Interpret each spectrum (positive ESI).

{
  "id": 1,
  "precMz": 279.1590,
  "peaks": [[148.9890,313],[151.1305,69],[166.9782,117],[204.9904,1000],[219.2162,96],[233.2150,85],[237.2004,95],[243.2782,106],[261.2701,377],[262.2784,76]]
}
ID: Best ion formula, uncertain: C16H23O4+. This scan alone may not settle the call. Some main peaks are unassigned, so the spectrum may be mixed. Retention time: 2219 s.

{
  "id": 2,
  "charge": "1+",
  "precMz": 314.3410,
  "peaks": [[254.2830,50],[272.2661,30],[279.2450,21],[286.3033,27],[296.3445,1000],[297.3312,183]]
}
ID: Best ion formula, uncertain: C20H44NO+. This scan alone may not settle the call. Some main peaks are unassigned, so the spectrum may be mixed. Retention time: 2314 s.

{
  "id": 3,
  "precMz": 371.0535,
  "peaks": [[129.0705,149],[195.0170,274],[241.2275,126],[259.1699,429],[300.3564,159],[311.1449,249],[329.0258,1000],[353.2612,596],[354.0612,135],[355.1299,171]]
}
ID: Likely metal adduct ion. This scan alone may not settle the call. Retention time: 2397 s.

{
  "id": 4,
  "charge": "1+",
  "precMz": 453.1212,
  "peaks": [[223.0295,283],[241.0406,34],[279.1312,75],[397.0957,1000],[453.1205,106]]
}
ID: Candidate ion formulas, none certain: C21H27O7P2+, score 0.17. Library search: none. Retention time: 2249 s.

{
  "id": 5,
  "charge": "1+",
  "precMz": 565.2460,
  "peaks": [[159.0807,83,"C11H11O+"],[215.1433,261,"C15H19O+"],[223.0520,613,"C11H12O3P+"],[271.2061,300,"C19H27O+"],[279.1145,524,"C15H20O3P+"],[335.1773,156,"C19H28O3P+"],[397.0602,107,"C17H19O7P2+"],[453.1227,574,"C21H27O7P2+"],[509.1854,1000,"C25H35O7P2+ (C4H8 lost)"],[565.2482,256,"precursor"]]
}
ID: Best ion formula, uncertain: C29H43O7P2+. Retention time: 2228 s.

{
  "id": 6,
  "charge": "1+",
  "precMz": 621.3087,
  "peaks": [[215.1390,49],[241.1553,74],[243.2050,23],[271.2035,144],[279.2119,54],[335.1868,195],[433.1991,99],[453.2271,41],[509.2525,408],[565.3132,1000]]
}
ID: Ion formula C33H51O7P2+; adduct and structure open. This scan alone may not settle the call. Retention time: 2350 s.

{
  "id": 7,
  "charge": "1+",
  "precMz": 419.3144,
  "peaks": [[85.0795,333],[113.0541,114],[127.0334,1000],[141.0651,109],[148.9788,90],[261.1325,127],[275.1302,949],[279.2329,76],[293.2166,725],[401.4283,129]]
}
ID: Ion formula C26H43O4+; adduct and structure open. This scan alone may not settle the call. Some main peaks are unassigned, so the spectrum may be mixed. Retention time: 2259 s.

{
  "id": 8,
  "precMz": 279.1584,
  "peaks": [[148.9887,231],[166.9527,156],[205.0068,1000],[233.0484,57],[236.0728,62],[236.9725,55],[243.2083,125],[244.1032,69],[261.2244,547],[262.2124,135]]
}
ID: Ion formula C16H23O4+; adduct and structure open. This scan alone may not settle the call. Some main peaks are unassigned, so the spectrum may be mixed. Retention time: 2318 s.

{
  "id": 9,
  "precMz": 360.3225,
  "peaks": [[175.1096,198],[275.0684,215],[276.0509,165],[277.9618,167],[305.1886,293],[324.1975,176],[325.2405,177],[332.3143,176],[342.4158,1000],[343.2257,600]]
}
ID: Best ion formula, uncertain: C22H43NNaO+. Another ion of the same compound would help confirm this. Some main peaks are unassigned, so the spectrum may be mixed. Retention time: 2346 s.

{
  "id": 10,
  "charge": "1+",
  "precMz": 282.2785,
  "peaks": [[95.0854,76,"C7H11+"],[97.1011,127,"C7H13+"],[111.1169,93,"C8H15+"],[114.0915,102,"C6H12NO+"],[128.1072,84,"C7H14NO+"],[135.1171,109,"C10H15+"],[149.1328,104,"C11H17+"],[247.2426,356,"C18H31+ (H2O + NH3 lost)"],[265.2531,320,"C18H33O+ (NH3 lost)"],[282.2796,1000,"precursor"]]
}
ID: A weak lead: FA 18:1 amide, C18H35NO, [M+H]+. Retention time: 2288 s.

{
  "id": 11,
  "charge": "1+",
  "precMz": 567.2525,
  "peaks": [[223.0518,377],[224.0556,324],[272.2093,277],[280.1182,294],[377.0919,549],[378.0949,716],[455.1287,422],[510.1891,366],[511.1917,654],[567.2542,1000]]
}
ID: Precursor loses C4H8 to 511.1917. Formula: undetermined. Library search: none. Retention time: 2243 s.

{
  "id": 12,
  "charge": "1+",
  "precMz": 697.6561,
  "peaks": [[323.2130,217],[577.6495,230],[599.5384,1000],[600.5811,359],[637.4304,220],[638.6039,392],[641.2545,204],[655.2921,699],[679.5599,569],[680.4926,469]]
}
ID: Best ion formula, uncertain: C44H86N2NaO2+. Another ion of the same compound would help confirm this. Some main peaks are unassigned, so the spectrum may be mixed. Retention time: 2274 s.

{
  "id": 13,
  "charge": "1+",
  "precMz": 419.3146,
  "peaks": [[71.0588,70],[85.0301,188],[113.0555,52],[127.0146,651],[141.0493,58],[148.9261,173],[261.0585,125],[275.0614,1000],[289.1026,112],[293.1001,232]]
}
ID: Best ion formula, uncertain: C26H43O4+. This scan alone may not settle the call. Some main peaks are unassigned, so the spectrum may be mixed. Retention time: 2385 s.

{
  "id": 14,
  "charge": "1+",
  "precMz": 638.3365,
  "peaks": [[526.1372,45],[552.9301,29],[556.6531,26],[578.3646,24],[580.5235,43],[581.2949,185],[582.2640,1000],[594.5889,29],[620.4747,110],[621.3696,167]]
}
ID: Best ion formula, uncertain: C33H54NO7P2+. Another ion of the same compound would help confirm this. Some main peaks are unassigned, so the spectrum may be mixed. Retention time: 2291 s.

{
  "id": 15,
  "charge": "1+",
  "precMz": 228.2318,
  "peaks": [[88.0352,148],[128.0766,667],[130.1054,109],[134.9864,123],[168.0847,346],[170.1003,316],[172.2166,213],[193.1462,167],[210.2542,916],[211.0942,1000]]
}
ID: Best ion formula, uncertain: C14H30NO+. This scan alone may not settle the call. Some main peaks are unassigned, so the spectrum may be mixed. Retention time: 2342 s.

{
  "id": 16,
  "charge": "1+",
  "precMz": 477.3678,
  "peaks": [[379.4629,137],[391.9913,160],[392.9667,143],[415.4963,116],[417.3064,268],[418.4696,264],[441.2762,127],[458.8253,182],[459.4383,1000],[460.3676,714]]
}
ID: Best ion formula, uncertain: C28H49N2O4+. This scan alone may not settle the call. Retention time: 2341 s.

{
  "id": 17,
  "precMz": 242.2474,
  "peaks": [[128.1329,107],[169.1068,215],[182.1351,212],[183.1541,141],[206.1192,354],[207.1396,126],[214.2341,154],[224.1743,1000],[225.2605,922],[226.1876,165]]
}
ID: Best ion formula, uncertain: C15H32NO+. This scan alone may not settle the call. Some main peaks are unassigned, so the spectrum may be mixed. Retention time: 2382 s.

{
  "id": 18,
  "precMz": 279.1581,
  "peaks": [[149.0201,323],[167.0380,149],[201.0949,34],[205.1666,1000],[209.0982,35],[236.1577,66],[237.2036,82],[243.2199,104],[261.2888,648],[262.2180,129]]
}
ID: Ion formula C16H23O4+; adduct and structure open. This scan alone may not settle the call. Some main peaks are unassigned, so the spectrum may be mixed. Retention time: 2399 s.

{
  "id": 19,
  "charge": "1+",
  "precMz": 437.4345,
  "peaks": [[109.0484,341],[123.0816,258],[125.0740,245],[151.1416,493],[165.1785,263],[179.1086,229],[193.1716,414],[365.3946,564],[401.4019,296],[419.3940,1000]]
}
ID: Ion formula C29H57O2+; adduct and structure open. This scan alone may not settle the call. Some main peaks are unassigned, so the spectrum may be mixed. Retention time: 2336 s.

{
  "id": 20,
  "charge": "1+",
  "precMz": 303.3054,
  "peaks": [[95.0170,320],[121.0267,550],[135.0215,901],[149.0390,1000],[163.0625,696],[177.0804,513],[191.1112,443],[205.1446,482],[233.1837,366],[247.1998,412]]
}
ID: Ion formula C22H39+; adduct and structure open. This scan alone may not settle the call. Some main peaks are unassigned, so the spectrum may be mixed. Retention time: 2280 s.

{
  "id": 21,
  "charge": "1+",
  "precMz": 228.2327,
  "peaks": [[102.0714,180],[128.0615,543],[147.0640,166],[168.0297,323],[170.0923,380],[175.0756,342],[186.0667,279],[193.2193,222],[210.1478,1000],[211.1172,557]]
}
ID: Best ion formula, uncertain: C14H30NO+. This scan alone may not settle the call. Some main peaks are unassigned, so the spectrum may be mixed. Retention time: 2286 s.

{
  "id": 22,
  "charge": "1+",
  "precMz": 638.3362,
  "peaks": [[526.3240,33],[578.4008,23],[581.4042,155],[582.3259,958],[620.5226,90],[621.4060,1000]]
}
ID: Best ion formula, uncertain: C33H54NO7P2+. Another ion of the same compound would help confirm this. Some main peaks are unassigned, so the spectrum may be mixed. Retention time: 2225 s.

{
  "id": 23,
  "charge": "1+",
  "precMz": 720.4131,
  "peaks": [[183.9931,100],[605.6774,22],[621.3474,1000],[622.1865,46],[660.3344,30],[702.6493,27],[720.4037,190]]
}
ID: Candidate ion formulas, none certain: C39H64NO7P2+, score 0.08. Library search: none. Retention time: 2246 s.

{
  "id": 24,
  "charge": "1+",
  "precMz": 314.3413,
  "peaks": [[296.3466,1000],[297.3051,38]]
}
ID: Best ion formula, uncertain: C20H44NO+. This scan alone may not settle the call. Retention time: 2376 s.

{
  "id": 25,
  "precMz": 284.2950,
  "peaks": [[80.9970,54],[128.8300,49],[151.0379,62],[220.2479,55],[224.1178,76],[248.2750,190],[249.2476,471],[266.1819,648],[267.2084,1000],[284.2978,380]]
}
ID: Best ion formula, uncertain: C18H38NO+. This scan alone may not settle the call. Some main peaks are unassigned, so the spectrum may be mixed. Retention time: 2356 s.

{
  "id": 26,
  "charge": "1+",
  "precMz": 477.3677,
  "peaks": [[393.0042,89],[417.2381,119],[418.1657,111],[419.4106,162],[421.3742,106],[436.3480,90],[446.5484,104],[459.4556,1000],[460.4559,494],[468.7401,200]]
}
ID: Best ion formula, uncertain: C28H49N2O4+. This scan alone may not settle the call. Some main peaks are unassigned, so the spectrum may be mixed. Retention time: 2402 s.

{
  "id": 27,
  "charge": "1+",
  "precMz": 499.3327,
  "peaks": [[387.2083,137,"C23H32O3P+"],[443.2707,1000,"C27H40O3P+ (C4H8 lost)"],[499.3336,138,"precursor"]]
}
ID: Best ion formula, uncertain: C31H48O3P+. Retention time: 2390 s.

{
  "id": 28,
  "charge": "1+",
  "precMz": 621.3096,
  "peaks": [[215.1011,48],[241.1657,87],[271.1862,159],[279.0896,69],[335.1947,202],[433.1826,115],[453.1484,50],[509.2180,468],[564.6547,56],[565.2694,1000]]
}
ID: Ion formula C33H51O7P2+; adduct and structure open. This scan alone may not settle the call. Some main peaks are unassigned, so the spectrum may be mixed. Retention time: 2221 s.

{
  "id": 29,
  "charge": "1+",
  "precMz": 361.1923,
  "peaks": [[249.0679,224,"C13H14O3P+"],[305.1304,826,"C17H22O3P+ (C4H8 lost)"],[361.1930,1000,"precursor"]]
}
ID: Best ion formula, uncertain: C21H30O3P+. Retention time: 2226 s.
Candidates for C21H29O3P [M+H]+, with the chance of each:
  CC(C)(C)c1ccc(OP(C)(=O)Oc2ccc(C(C)(C)C)cc2)cc1 (0.19)
  CC(C)(C)c1ccccc1OP(C)(=O)Oc1ccccc1C(C)(C)C (in silico) (0.03)
  something else (0.78)

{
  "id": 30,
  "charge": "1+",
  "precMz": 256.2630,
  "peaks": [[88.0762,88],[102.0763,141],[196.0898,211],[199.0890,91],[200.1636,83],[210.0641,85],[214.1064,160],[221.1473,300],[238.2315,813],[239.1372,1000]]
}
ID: Best ion formula, uncertain: C16H34NO+. This scan alone may not settle the call. Some main peaks are unassigned, so the spectrum may be mixed. Retention time: 2296 s.

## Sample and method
Species: Homo sapiens
Instrument: LTQ Orbitrap Velos
Treatment: MERS-CoV expressing RFP infection
Material: Calu-3 2B4 cells
Method: lipidomics, positive mode
Time: 24 hours
Project: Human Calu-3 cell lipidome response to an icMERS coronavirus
